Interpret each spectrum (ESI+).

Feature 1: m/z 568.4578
568.458 32 C33H62NO6+ precursor
395.369 3
394.365 3
370.360 3
369.356 36
368.353 100 C23H46NO2+
328.318 5 C20H42NO2+
312.299 5
311.294 34 C20H39O2+
124.121 3
123.117 15 C9H15+
102.090 5 C5H12NO+
84.080 3
Which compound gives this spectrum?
Ion C33H62NO6+, likely [M+H]+ of C33H61NO6; structure open. (p = 0.88). RT 8.0 min.
Ranked candidates for C33H61NO6 [M+H]+: CCCCCCCCCCCCCCCCCC(=O)OCCN1C(C)(C)CC(OC(=O)CCC(=O)O)CC1(C)C (in silico) (22%) | not listed (78%)

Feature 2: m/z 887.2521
887.254 8 C42H47O21+ precursor
885.491 4
884.492 8
871.518 6
870.514 15
726.203 7
725.201 16 C36H37O16+
434.114 4
433.110 15 C21H21O10+
416.348 3
398.339 6
380.329 4
273.062 2
272.061 17
271.058 100 C15H11O5+
Annotation?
Ion C42H47O21+, likely [M]+ of C42H47O21; structure open. (p = 0.89). RT 3.8 min.
Ranked candidates for C42H47O21 [M]+: Pelargonidin 3-(4'''-p-coumarylrutinoside)-5-glucoside, CC1OC(OCC2OC(Oc3cc4c(OC5OC(CO)C(O)C(O)C5O)cc(O)cc4[o+]c3-c3ccc(O)cc3)C(O)C(O)C2O)C(O)C(O)C1OC(=O)C=Cc1ccc(O)cc1 (46%) | not listed (54%)

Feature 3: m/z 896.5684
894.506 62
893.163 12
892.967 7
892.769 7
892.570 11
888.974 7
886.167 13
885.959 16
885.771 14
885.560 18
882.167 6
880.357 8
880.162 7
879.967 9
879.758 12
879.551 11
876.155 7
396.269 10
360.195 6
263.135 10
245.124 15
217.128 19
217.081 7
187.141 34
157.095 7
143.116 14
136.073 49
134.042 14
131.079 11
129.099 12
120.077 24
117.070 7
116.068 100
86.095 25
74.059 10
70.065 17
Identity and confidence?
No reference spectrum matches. Formula: undetermined. Small ions: 86.095 C5H12N+, 74.059 C3H8NO+, 70.065 C4H8N+. Often a marker: 86.095 (leucine or isoleucine immonium), 70.065 (proline immonium); isomers are possible. RT 4.3 min.

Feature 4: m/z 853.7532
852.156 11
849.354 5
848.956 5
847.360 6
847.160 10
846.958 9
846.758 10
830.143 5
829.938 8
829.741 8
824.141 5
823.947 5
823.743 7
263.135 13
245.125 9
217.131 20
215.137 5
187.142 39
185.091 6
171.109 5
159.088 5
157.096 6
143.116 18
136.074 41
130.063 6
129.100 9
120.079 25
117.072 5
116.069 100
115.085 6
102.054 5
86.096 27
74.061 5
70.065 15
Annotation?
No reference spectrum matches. Formula: undetermined. Small ions: 116.069 C5H10NO2+, 115.085 C5H11N2O+, 86.096 C5H12N+, 74.061 C3H8NO+, 70.065 C4H8N+. Often a marker: 86.096 (leucine or isoleucine immonium), 70.065 (proline immonium); isomers are possible. RT 4.5 min.

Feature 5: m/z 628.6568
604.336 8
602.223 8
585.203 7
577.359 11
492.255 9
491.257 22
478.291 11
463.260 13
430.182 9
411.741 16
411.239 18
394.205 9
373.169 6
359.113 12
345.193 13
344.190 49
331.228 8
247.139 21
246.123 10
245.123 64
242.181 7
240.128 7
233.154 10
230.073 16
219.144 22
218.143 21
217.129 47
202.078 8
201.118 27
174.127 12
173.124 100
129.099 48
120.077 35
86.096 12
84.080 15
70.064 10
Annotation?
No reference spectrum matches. Formula: undetermined. Small ions: 86.096 C5H12N+, 84.080 C5H10N+, 70.064 C4H8N+. RT 4.2 min.

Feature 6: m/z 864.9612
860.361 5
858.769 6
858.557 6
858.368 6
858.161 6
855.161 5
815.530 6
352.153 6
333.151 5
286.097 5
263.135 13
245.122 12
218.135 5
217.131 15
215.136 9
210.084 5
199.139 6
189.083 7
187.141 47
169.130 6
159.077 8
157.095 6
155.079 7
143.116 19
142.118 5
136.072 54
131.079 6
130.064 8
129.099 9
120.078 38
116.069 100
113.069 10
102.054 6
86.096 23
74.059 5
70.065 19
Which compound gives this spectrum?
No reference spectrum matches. Formula: undetermined. Small ions: 116.069 C5H10NO2+, 102.054 C4H8NO2+, 86.096 C5H12N+, 74.059 C3H8NO+, 70.065 C4H8N+. Often a marker: 86.096 (leucine or isoleucine immonium), 70.065 (proline immonium); isomers are possible. RT 4.4 min.

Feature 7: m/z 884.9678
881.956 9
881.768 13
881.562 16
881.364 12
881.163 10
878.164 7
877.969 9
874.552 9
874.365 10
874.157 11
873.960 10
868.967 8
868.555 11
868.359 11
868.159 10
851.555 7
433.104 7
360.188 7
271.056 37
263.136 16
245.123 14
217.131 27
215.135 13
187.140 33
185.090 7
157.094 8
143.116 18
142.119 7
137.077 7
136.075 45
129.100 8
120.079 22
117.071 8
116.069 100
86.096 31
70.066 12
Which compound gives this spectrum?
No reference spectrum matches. Formula: undetermined. Small ions: 116.069 C5H10NO2+, 86.096 C5H12N+, 70.066 C4H8N+. Often a marker: 86.096 (leucine or isoleucine immonium); isomers are possible. RT 4.4 min.

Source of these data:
Source: Solanum tuberosum
MS platform: maXis
Preparation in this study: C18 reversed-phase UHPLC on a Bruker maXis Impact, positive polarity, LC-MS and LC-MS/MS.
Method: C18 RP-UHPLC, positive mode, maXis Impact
Study: Food potato 2018
